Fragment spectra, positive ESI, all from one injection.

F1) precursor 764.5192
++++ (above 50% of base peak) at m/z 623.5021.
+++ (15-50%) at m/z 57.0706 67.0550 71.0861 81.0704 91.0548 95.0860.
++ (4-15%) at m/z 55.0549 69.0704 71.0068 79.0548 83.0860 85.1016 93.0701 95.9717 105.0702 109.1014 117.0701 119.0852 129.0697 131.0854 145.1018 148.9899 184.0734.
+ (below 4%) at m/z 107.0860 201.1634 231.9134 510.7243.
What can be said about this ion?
Ion formula C43H75NO8P+; adduct and structure open. Class: Glycerophospholipids. Confidence 1.00. tR 4.7 min.
Peak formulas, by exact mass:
- m/z 184.0734 C5H15NO4P+
- m/z 145.1018 C11H13+
- m/z 131.0854 C10H11+
- m/z 129.0697 C10H9+
- m/z 119.0852 C9H11+
- m/z 117.0701 C9H9+
- m/z 109.1014 C8H13+
- m/z 105.0702 C8H9+
- m/z 95.0860 C7H11+
- m/z 93.0701 C7H9+
- m/z 91.0548 C7H7+
- m/z 85.1016 C6H13+
- m/z 83.0860 C6H11+
- m/z 81.0704 C6H9+
- m/z 79.0548 C6H7+
- m/z 71.0861 C5H11+
- m/z 69.0704 C5H9+
- m/z 67.0550 C5H7+
- m/z 57.0706 C4H9+
- m/z 55.0549 C4H7+

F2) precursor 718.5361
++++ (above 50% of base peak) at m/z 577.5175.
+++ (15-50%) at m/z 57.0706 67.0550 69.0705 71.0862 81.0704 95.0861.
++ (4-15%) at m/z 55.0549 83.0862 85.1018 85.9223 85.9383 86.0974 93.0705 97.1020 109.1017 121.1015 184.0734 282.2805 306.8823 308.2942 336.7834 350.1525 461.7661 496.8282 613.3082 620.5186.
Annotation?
Ion formula C39H77NO8P+; adduct and structure open. Class: Glycerophospholipids. Confidence 1.00. tR 5.0 min.
Peak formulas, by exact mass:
- m/z 620.5186 C38H71NO3P+ (CH6O5 lost)
- m/z 350.1525 C18H25NO4P+
- m/z 308.2942 C20H38NO+
- m/z 282.2805 C18H36NO+
- m/z 184.0734 C5H15NO4P+
- m/z 121.1015 C9H13+
- m/z 109.1017 C8H13+
- m/z 97.1020 C7H13+
- m/z 95.0861 C7H11+
- m/z 93.0705 C7H9+
- m/z 86.0974 C5H12N+
- m/z 85.1018 C6H13+
- m/z 83.0862 C6H11+
- m/z 81.0704 C6H9+
- m/z 71.0862 C5H11+
- m/z 69.0705 C5H9+
- m/z 67.0550 C5H7+
- m/z 57.0706 C4H9+
- m/z 55.0549 C4H7+

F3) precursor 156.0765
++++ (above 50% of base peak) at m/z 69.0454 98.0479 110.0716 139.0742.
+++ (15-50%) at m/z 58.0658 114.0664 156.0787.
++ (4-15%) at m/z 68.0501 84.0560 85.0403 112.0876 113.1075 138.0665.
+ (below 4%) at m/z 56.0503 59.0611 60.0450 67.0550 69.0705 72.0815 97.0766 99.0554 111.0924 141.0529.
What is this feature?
Likely histidine, NC(Cc1c[nH]cn1)C(=O)O (C6H9N3O2, [M+H]+). Confidence 0.76. tR 4.8 min.
Candidates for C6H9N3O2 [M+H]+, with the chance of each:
- histidine, NC(Cc1c[nH]cn1)C(=O)O, p=76%
- something else, p=24%
Peak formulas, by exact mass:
- m/z 156.0787 C6H10N3O2+ precursor
- m/z 139.0742 C6H9N3O+•
- m/z 138.0665 C6H8N3O+ (H2O lost)
- m/z 114.0664 C4H8N3O+ (C2H2O lost)
- m/z 112.0876 C5H10N3+ (CO2 lost)
- m/z 110.0716 C5H8N3+ histidine immonium
- m/z 85.0403 C3H5N2O+ (C3H5NO lost)
- m/z 84.0560 C3H6N3+ (C3H4O2 lost)
- m/z 69.0454 C3H5N2+ (C3H5NO2 lost)
- m/z 68.0501 C4H6N+ (C2H4N2O2 lost)
- m/z 58.0658 C3H8N+ (C3H2N2O2 lost)

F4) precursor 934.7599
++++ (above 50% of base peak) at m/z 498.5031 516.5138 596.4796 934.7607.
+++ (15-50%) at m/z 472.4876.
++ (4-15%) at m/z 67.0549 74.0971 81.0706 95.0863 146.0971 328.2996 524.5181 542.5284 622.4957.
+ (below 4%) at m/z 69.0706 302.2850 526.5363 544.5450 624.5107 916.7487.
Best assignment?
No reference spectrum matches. No formula scored well. Small ions: 146.0971 C10H12N+, 95.0863 C7H11+. tR 4.6 min.

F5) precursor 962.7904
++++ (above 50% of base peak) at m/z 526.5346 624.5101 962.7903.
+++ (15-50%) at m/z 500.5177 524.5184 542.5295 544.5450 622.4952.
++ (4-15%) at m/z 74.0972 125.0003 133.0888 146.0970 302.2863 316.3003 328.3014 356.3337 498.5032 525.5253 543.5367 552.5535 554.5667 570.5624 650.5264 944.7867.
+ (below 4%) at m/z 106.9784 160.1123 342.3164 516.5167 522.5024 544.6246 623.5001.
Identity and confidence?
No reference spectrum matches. No formula scored well. Mass differences fit H2O to 944.7867. Small ions: 146.0970 C10H12N+, 74.0972 C4H12N+. tR 4.8 min.

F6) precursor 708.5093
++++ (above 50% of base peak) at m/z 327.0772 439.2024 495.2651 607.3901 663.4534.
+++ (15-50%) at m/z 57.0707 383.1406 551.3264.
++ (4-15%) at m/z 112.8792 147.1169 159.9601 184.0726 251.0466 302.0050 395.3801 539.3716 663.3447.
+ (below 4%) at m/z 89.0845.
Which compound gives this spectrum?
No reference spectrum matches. Tentative formulas, best first: C46H66N3O3+, score 0.09. Mass differences fit C2H7N to 663.4534. Small ions: 147.1169 C11H15+, 57.0707 C4H9+. tR 5.0 min.

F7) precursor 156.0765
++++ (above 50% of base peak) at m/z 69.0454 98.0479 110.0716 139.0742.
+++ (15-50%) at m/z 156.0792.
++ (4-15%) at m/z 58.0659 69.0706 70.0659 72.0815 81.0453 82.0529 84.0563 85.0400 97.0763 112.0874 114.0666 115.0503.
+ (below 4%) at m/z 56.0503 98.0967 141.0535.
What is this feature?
Likely histidine, NC(Cc1c[nH]cn1)C(=O)O (C6H9N3O2, [M+H]+). Confidence 0.75. tR 5.0 min.
Candidates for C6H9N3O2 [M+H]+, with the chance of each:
- histidine, NC(Cc1c[nH]cn1)C(=O)O, p=75%
- something else, p=25%
Peak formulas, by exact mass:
- m/z 139.0742 C6H9N3O+•
- m/z 115.0503 C4H7N2O2+ (C2H3N lost)
- m/z 114.0666 C4H8N3O+ (C2H2O lost)
- m/z 112.0874 C5H10N3+ (CO2 lost)
- m/z 110.0716 C5H8N3+ histidine immonium
- m/z 97.0763 C5H9N2+ (CHNO2 lost)
- m/z 85.0400 C3H5N2O+ (C3H5NO lost)
- m/z 84.0563 C3H6N3+ (C3H4O2 lost)
- m/z 81.0453 C4H5N2+ (*Cc1c[nH]cn1)
- m/z 72.0815 C4H10N+ (C2N2O2 lost)
- m/z 70.0659 C4H8N+ (C2H2N2O2 lost)
- m/z 69.0706 C5H9+ (CHN3O2 lost)
- m/z 69.0454 C3H5N2+ (C3H5NO2 lost)
- m/z 58.0659 C3H8N+ (C3H2N2O2 lost)

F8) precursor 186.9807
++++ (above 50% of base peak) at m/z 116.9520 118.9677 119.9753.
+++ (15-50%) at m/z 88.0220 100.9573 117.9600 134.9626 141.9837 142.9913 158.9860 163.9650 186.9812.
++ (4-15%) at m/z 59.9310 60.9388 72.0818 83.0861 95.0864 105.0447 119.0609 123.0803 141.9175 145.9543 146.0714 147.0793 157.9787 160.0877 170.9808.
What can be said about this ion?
Reads as inorganic or metal-containing ion. Confidence 0.80. tR 4.6 min.

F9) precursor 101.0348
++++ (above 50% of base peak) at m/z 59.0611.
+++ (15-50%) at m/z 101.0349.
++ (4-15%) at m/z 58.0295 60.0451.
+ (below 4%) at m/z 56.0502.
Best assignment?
Ion formula C3H5N2O2+; adduct and structure open. A better scan would help confirm this. Some main peaks are unassigned, so the spectrum may be mixed. tR 4.9 min.

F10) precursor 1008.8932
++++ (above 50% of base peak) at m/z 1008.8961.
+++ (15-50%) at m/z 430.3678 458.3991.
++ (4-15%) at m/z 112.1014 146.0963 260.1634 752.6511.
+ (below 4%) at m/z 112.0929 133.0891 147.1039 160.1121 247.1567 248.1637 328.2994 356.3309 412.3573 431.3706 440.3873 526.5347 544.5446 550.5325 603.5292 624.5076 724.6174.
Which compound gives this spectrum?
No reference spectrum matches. No formula scored well. Small ions: 160.1121 C11H14N+, 146.0963 C10H12N+. tR 5.0 min.

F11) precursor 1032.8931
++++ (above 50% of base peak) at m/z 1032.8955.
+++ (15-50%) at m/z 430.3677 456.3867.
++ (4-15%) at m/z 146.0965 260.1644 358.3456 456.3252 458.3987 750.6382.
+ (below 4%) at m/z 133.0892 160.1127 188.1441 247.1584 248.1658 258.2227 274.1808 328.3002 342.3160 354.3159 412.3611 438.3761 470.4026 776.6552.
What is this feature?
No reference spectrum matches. No formula scored well. Small ions: 160.1127 C11H14N+, 146.0965 C10H12N+. tR 4.7 min.

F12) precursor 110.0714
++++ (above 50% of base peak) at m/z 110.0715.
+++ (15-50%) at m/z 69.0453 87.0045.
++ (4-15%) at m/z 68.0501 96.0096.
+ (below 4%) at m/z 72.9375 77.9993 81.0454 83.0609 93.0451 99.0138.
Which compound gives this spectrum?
Best ion formula, uncertain: C5H8N3+. tR 4.9 min.

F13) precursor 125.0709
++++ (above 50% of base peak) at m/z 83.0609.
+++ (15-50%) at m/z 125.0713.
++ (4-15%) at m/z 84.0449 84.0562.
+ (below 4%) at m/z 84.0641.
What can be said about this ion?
C6H9N2O+; most likely C6H8N2O as [M+H]+. No structure assigned. Confidence 0.79. tR 4.9 min.
Peak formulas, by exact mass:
- m/z 125.0713 C6H9N2O+ precursor
- m/z 84.0449 C4H6NO+ (C2H3N lost)
- m/z 83.0609 C4H7N2+ (C2H2O lost)

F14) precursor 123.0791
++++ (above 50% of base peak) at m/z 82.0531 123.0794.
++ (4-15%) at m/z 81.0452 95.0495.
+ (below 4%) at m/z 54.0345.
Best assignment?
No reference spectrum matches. No formula scored well. Small ions: 95.0495 C6H7O+, 81.0452 C4H5N2+. tR 4.7 min.

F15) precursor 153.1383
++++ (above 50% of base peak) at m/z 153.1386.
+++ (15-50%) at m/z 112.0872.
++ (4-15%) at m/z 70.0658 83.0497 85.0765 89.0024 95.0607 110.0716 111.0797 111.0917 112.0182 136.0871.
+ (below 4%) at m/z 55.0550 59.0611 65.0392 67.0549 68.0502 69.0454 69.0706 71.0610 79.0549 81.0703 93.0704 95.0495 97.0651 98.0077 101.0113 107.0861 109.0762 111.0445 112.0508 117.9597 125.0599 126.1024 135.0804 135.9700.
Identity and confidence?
Best ion formula, uncertain: C9H17N2+. This spectrum alone may not be enough to confirm it. tR 5.0 min.

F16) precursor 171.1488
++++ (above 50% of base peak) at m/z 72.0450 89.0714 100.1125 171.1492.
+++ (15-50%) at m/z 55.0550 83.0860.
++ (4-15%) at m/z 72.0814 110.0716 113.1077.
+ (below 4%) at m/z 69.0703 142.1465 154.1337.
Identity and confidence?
C9H19N2O+; most likely C9H18N2O as [M+H]+. No structure assigned. Confidence 0.77. tR 4.9 min.
Peak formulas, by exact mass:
- m/z 171.1492 C9H19N2O+ precursor
- m/z 113.1077 C6H13N2+ (C3H6O lost)
- m/z 100.1125 C6H14N+ (C3H5NO lost)
- m/z 89.0714 C3H9N2O+ (C6H10 lost)
- m/z 83.0860 C6H11+ (C3H8N2O lost)
- m/z 72.0814 C4H10N+ (C5H9NO lost)
- m/z 72.0450 C3H6NO+ (C6H13N lost)
- m/z 55.0550 C4H7+

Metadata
Instrument: Q Exactive Plus
Method: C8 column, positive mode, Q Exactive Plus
Run type: pooled QC
Dataset: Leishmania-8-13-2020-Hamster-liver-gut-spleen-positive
